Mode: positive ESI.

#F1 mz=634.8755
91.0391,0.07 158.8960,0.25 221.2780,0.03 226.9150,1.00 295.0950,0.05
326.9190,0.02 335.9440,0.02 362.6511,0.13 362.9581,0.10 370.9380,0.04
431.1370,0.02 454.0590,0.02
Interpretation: Reads as inorganic or metal-containing ion. It comes off at 12.7 min.

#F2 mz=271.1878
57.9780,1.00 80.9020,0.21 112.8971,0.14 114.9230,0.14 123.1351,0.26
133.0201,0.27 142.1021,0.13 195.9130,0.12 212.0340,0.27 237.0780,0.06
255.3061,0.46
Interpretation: Composition C13H28NaO4+; not identified further. This ion alone may not settle the call. Some main peaks are unassigned, so the spectrum may be mixed. It comes off at 12.7 min.

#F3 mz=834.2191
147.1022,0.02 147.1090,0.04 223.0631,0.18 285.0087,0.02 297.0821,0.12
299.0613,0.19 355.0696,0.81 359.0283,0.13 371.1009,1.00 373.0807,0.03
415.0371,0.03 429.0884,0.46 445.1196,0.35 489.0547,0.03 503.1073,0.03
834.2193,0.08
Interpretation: Reads as siloxane background ion. This scan alone may not settle the call. It comes off at 12.7 min.

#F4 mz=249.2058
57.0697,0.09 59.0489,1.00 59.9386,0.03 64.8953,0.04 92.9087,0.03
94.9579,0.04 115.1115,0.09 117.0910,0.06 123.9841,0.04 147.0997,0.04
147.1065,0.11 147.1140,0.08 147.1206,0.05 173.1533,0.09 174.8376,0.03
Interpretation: Best ion formula, uncertain: C13H29O4+. This spectrum alone may not be enough to confirm it. It comes off at 12.7 min.

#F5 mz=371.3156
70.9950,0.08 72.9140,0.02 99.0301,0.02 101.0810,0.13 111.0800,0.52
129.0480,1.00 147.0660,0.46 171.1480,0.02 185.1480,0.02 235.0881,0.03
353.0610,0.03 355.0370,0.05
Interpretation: Low-mass fragments fit 147.0660 C7H7N4+, 111.0800 C7H11O+. No confident formula. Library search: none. It comes off at 12.7 min.

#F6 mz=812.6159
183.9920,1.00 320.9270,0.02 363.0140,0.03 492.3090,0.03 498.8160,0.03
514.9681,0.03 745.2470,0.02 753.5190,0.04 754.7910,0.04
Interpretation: Best ion formula, uncertain: C46H87NO8P+. Class: Glycerophospholipids. It comes off at 12.7 min.

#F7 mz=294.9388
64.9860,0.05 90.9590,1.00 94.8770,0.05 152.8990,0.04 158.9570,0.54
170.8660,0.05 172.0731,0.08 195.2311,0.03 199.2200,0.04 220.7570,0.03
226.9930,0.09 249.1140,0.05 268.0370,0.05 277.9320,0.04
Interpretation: Reads as inorganic or metal-containing ion. It comes off at 12.7 min.

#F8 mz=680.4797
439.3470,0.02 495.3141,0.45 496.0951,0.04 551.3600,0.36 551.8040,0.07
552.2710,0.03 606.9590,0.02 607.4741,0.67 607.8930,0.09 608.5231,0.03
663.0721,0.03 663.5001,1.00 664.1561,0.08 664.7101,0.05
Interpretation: Best ion formula, uncertain: C42H67NO4P+. This ion alone may not settle the call. Some main peaks are unassigned, so the spectrum may be mixed. It comes off at 12.7 min.

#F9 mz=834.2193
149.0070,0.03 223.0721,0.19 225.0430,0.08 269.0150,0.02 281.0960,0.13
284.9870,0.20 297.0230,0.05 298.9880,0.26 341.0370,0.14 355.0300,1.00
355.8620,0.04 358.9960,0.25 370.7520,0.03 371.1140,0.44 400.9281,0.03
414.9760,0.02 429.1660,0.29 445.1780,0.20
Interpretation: Reads as siloxane background ion. This scan alone may not settle the call. It comes off at 12.7 min.

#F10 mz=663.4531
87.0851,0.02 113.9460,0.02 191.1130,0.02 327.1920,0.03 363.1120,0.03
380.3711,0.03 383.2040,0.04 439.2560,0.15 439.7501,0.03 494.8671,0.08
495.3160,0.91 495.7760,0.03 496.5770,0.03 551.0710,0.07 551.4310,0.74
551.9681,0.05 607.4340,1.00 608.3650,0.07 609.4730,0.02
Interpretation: Composition C42H64O4P+; not identified further. This scan alone may not settle the call. Some main peaks are unassigned, so the spectrum may be mixed. It comes off at 12.8 min.

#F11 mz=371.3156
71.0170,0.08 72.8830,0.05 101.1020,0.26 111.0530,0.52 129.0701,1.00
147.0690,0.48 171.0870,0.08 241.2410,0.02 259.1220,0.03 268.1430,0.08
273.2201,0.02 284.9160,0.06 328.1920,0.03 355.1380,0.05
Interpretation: Low-mass fragments fit 171.0870 C6H11N4O2+, 129.0701 C10H9+. No confident formula. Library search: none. It comes off at 12.8 min.

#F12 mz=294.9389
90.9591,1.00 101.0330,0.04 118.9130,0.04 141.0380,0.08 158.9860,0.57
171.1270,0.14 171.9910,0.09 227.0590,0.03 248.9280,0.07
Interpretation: Reads as inorganic or metal-containing ion. It comes off at 12.8 min.

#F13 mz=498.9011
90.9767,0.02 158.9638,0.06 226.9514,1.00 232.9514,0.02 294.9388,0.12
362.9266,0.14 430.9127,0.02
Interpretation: Reads as inorganic or metal-containing ion. It comes off at 12.8 min.

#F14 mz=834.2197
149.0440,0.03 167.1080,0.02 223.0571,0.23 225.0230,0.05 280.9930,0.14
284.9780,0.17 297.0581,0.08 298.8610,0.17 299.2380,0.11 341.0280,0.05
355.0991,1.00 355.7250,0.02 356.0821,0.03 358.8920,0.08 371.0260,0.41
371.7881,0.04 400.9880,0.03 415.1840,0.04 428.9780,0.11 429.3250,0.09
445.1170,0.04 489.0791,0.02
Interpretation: Reads as siloxane background ion. This scan alone may not settle the call. It comes off at 12.8 min.

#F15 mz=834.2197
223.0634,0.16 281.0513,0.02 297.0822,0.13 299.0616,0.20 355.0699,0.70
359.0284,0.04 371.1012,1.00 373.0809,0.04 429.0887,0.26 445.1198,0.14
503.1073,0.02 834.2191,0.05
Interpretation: Reads as siloxane background ion. It comes off at 12.8 min.

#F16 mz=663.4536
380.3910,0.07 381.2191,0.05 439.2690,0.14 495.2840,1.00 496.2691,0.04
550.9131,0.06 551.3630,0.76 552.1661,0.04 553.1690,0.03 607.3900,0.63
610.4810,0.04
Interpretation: Neutral losses: C4H8 to 607.3900. Composition C42H64O4P+; not identified further. This scan alone may not settle the call. It comes off at 12.8 min.

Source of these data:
Organism or sample type: Komagataella phaffii
Acquired on: Orbitrap ID-X
Preparation in this study: Reverse phase Acquity HSS T3 column (2.1x150 mm, 1.8 um), ACN/water and IPA/ACN with ammonium formate and formic acid, 23 min gradient; Orbitrap ID-X, positive mode, MSn with ion trap MS3.
This injection: material: yeast cells; method: reverse phase, positive mode, MSn (MS3) on Orbitrap ID-X
Dataset: Komagataella phaffii lipids RP IDX
Accession: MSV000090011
